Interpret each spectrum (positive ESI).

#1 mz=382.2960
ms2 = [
    (58.0656, 11, "C3H8N+"),
    (59.0496, 19, "C3H7O+"),
    (67.0546, 5, "C5H7+"),
    (81.0700, 10, "C6H9+"),
    (83.0857, 6, "C6H11+"),
    (86.0602, 57, "C4H8NO+"),
    (93.0700, 5, "C7H9+"),
    (95.0858, 10, "C7H11+"),
    (97.0650, 4, "C6H9O+"),
    (104.0707, 94, "C4H10NO2+"),
    (105.0741, 5),
    (107.0856, 6, "C8H11+"),
    (109.1014, 12, "C8H13+"),
    (119.0858, 6, "C9H11+"),
    (121.1013, 9, "C9H13+"),
    (132.0659, 100, "C5H10NO3+"),
    (135.1172, 5, "C10H15+"),
    (145.1015, 5, "C11H13+"),
    (147.1169, 4, "C11H15+"),
    (149.1327, 6, "C11H17+"),
    (203.1800, 5, "C15H23+"),
    (347.2215, 5)
]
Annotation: Best ion formula, uncertain: C22H40NO4+. Estimated probability 0.53. Elutes at 296 s.

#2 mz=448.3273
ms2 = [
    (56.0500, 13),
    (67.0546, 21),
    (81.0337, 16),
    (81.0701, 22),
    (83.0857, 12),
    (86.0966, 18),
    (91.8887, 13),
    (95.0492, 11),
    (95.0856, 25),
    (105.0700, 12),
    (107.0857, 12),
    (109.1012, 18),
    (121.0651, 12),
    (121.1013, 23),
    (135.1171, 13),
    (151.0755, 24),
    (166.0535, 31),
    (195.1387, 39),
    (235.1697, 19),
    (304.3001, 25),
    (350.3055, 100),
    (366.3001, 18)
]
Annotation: Low-mass fragments fit 151.0755 C9H11O2+, 135.1171 C10H15+, 121.1013 C9H13+, 121.0651 C8H9O+, 109.1012 C8H13+, 107.0857 C8H11+, 105.0700 C8H9+, 95.0856 C7H11+, 95.0492 C6H7O+, 86.0966 C5H12N+, 83.0857 C6H11+, 81.0701 C6H9+, 81.0337 C5H5O+, 67.0546 C5H7+, 56.0500 C3H6N+. Commonly read as 86.0966 (leucine or isoleucine immonium), though other structures fit. Elutes at 296 s.

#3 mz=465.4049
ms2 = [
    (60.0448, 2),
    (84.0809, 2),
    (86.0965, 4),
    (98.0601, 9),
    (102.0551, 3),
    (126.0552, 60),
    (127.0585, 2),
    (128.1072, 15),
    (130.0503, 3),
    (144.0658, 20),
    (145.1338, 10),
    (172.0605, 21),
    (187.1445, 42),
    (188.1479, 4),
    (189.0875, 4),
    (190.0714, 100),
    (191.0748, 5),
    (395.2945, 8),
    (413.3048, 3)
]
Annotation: Low-mass fragments fit 172.0605 C7H10NO4+, 145.1338 C7H17N2O+, 144.0658 C6H10NO3+, 128.1072 C7H14NO+, 126.0552 C6H8NO2+, 98.0601 C5H8NO+. Elutes at 300 s.

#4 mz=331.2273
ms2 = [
    (67.0547, 3),
    (71.0859, 12, "C5H11+"),
    (79.0545, 4),
    (81.0337, 11, "C5H5O+"),
    (81.0701, 4, "C6H9+"),
    (93.0700, 4, "C7H9+"),
    (95.0491, 5, "C6H7O+"),
    (95.0855, 5, "C7H11+"),
    (99.0806, 8, "C6H11O+"),
    (105.0338, 8, "C7H5O+"),
    (107.0493, 9, "C7H7O+"),
    (107.0857, 3),
    (109.1015, 5, "C8H13+"),
    (121.1015, 3),
    (131.0860, 3),
    (133.1015, 2),
    (147.0808, 4),
    (149.0600, 100, "C9H9O2+"),
    (150.0633, 8),
    (217.1228, 2),
    (295.2266, 3),
    (331.2267, 3, "C21H31O3+ precursor")
]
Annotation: Best ion formula, uncertain: C21H31O3+. This spectrum alone may not be enough to confirm it. Estimated probability 0.64. Elutes at 302 s.

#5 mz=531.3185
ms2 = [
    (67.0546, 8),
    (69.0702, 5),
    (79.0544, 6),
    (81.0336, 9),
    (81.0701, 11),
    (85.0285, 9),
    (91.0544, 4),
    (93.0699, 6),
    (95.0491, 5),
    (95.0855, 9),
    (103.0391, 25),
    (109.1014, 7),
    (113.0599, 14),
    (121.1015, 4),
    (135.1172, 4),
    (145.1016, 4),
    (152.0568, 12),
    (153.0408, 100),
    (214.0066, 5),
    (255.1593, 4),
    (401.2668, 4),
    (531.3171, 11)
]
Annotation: Low-mass fragments fit 113.0599 C6H9O2+, 109.1014 C8H13+, 103.0391 C4H7O3+, 95.0855 C7H11+, 95.0491 C6H7O+, 93.0699 C7H9+, 85.0285 C4H5O2+, 81.0701 C6H9+, 81.0336 C5H5O+, 79.0544 C6H7+, 69.0702 C5H9+, 67.0546 C5H7+. Elutes at 303 s.

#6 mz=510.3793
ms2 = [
    (62.9823, 8),
    (67.0547, 14, "C5H7+"),
    (81.0703, 24, "C6H9+"),
    (86.0967, 19, "C5H12N+"),
    (88.9610, 7),
    (91.8884, 8),
    (95.0857, 14, "C7H11+"),
    (101.0601, 15, "C5H9O2+"),
    (107.0858, 8, "C8H11+"),
    (121.1016, 8, "C9H13+"),
    (130.0775, 7),
    (135.1178, 7, "C10H15+"),
    (172.0354, 9),
    (192.0251, 23),
    (193.8678, 8),
    (234.0350, 16),
    (237.7272, 8),
    (277.8364, 7),
    (289.2639, 7),
    (304.3011, 20, "C21H38N+"),
    (350.3056, 100, "C22H40NO2+"),
    (351.3093, 29)
]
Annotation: Best ion formula, uncertain: C29H52NO6+. Estimated probability 0.65. Elutes at 304 s.

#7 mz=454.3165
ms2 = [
    (71.0857, 30, "C5H11+"),
    (81.0336, 33, "C5H5O+"),
    (81.0701, 24, "C6H9+"),
    (88.0395, 13),
    (93.0701, 12, "C7H9+"),
    (95.0856, 26, "C7H11+"),
    (99.0805, 26, "C6H11O+"),
    (107.0493, 38, "C7H7O+"),
    (107.0857, 18, "C8H11+"),
    (109.1015, 16, "C8H13+"),
    (116.0345, 52),
    (117.0377, 16),
    (121.1014, 16, "C9H13+"),
    (130.0501, 29),
    (133.1016, 14, "C10H13+"),
    (145.1013, 13, "C11H13+"),
    (158.0449, 12, "C6H8NO4+"),
    (176.0556, 100, "C6H10NO5+"),
    (177.0589, 32),
    (365.3202, 40),
    (366.3236, 16),
    (383.3309, 49)
]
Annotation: Best ion formula, uncertain: C25H44NO6+. Estimated probability 0.89. Elutes at 305 s.

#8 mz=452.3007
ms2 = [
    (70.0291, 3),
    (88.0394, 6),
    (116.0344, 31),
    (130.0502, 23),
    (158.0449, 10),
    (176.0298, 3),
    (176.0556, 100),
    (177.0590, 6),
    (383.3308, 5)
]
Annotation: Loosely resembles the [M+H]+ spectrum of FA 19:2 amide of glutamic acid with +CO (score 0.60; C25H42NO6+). Tentative formulas, best first: C25H42NO6+ 0.76. Assuming C25H42NO6+: fragments: 176.0556 C6H10NO5+, 158.0449 C6H8NO4+, 130.0502 C5H8NO3+, 116.0344 C4H6NO3+, 88.0394 C3H6NO2+. Elutes at 305 s.

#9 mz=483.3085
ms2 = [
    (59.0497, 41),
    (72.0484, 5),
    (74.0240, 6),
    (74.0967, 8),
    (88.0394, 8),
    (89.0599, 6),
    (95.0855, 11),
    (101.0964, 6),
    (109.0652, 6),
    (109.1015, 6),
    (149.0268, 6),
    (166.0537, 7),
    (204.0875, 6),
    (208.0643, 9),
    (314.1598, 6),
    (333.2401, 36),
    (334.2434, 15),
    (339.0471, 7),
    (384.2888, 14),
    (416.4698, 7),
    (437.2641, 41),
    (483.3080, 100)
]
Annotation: Best ion formula, uncertain: C28H44NaO5+. Another ion of the same compound would help confirm this. Elutes at 306 s.

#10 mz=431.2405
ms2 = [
    (67.0546, 11, "C5H7+"),
    (81.0337, 23, "C5H5O+"),
    (81.0701, 10, "C6H9+"),
    (90.9767, 18),
    (93.0699, 9, "C7H9+"),
    (95.0856, 8, "C7H11+"),
    (107.0856, 7, "C8H11+"),
    (119.0858, 21, "C9H11+"),
    (121.1014, 7, "C9H13+"),
    (133.1016, 9, "C10H13+"),
    (135.0808, 10, "C9H11O+"),
    (154.0477, 6),
    (158.9640, 13),
    (195.1385, 48, "C12H19O2+"),
    (196.1420, 10),
    (226.9514, 11),
    (235.1690, 9, "C15H23O2+"),
    (317.2480, 6, "C21H33O2+"),
    (329.2086, 21, "C19H30NaO3+"),
    (371.2201, 12, "C21H32NaO4+ (C2H4O2 lost)"),
    (373.2346, 6, "C21H34NaO4+ (C2H2O2 lost)"),
    (431.2405, 100, "C23H36NaO6+ precursor")
]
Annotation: Best ion formula, uncertain: C23H36NaO6+. Estimated probability 0.59. Elutes at 306 s.

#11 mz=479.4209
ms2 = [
    (55.9875, 3),
    (58.9354, 3),
    (81.0701, 6, "C6H9+"),
    (86.0602, 5, "C4H8NO+"),
    (86.0965, 4),
    (91.8877, 5),
    (95.0856, 3),
    (109.1013, 5, "C8H13+"),
    (128.1073, 15, "C7H14NO+"),
    (142.1230, 9, "C8H16NO+"),
    (144.0812, 4, "C10H10N+"),
    (159.1492, 36, "C8H19N2O+"),
    (165.0911, 9, "C10H13O2+"),
    (168.8674, 3),
    (192.8020, 3),
    (201.1602, 100, "C10H21N2O2+"),
    (244.0816, 4),
    (267.2903, 4),
    (363.2522, 4),
    (409.3108, 6),
    (431.7782, 3)
]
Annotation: Likely formula C29H54N2O3 ([M+H]+, ion C29H55N2O3+). Estimated probability 0.70. Elutes at 309 s.

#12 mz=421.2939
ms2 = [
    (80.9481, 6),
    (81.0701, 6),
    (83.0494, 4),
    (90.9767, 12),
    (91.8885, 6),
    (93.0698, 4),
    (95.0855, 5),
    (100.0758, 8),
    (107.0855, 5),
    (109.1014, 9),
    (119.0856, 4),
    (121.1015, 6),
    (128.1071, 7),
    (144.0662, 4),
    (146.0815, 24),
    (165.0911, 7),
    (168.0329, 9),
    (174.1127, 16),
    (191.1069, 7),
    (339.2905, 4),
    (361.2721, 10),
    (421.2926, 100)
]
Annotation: Precursor loses C2H4O2 to 361.2721. Low-mass fragments fit 174.1127 C8H16NO3+, 146.0815 C6H12NO3+, 144.0662 C6H10NO3+, 128.1071 C7H14NO+, 121.1015 C9H13+, 119.0856 C9H11+, 109.1014 C8H13+, 107.0855 C8H11+, 100.0758 C5H10NO+, 95.0855 C7H11+, 93.0698 C7H9+, 83.0494 C5H7O+, 81.0701 C6H9+. Elutes at 311 s.

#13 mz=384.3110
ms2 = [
    (51.9062, 2),
    (57.0704, 2),
    (58.0657, 5, "C3H8N+"),
    (62.0606, 3),
    (64.9316, 2),
    (67.0547, 6, "C5H7+"),
    (69.0703, 3),
    (81.0701, 5, "C6H9+"),
    (86.0601, 43, "C4H8NO+"),
    (95.0857, 8, "C7H11+"),
    (104.0707, 14, "C4H10NO2+"),
    (107.0859, 5, "C8H11+"),
    (121.1015, 6, "C9H13+"),
    (132.0659, 100, "C5H10NO3+"),
    (133.0690, 8),
    (163.1480, 3),
    (165.0915, 5, "C10H13O2+"),
    (322.2744, 4, "C20H36NO2+ (C2H6O2 lost)")
]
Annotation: Composition C22H42NO4+; not identified further. Class: Carboxylic acids and derivatives. This scan alone may not settle the call. Estimated probability 0.95. Elutes at 312 s.

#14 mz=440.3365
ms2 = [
    (67.0546, 11, "C5H7+"),
    (69.0702, 7, "C5H9+"),
    (81.0701, 13, "C6H9+"),
    (90.9766, 21),
    (93.0699, 8, "C7H9+"),
    (95.0856, 13, "C7H11+"),
    (98.0600, 21, "C5H8NO+"),
    (98.9842, 8),
    (102.0550, 10, "C4H8NO2+"),
    (109.1012, 10, "C8H13+"),
    (116.0708, 21, "C5H10NO2+"),
    (121.1014, 8, "C9H13+"),
    (126.0552, 53, "C6H8NO2+"),
    (133.1015, 8, "C10H13+"),
    (135.1172, 8, "C10H15+"),
    (144.0657, 30, "C6H10NO3+"),
    (155.0105, 21),
    (159.1490, 7),
    (162.0762, 69, "C6H12NO4+"),
    (172.0604, 19, "C7H10NO4+"),
    (190.0713, 100, "C7H12NO5+"),
    (217.1951, 7, "C16H25+")
]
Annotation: Likely formula C25H45NO5 ([M+H]+, ion C25H46NO5+). Estimated probability 0.77. Elutes at 314 s.

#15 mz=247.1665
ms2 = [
    (67.0545, 5, "C5H7+"),
    (81.0700, 10, "C6H9+"),
    (93.0699, 3),
    (95.0855, 12, "C7H11+"),
    (109.1014, 6, "C8H13+"),
    (121.1013, 4),
    (124.0872, 100, "C6H10N3+"),
    (125.0905, 7),
    (135.1171, 4),
    (148.0871, 4),
    (149.1327, 3),
    (165.1135, 3),
    (175.1484, 2)
]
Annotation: Best ion formula, uncertain: C12H19N6+. Estimated probability 0.82. Elutes at 316 s.
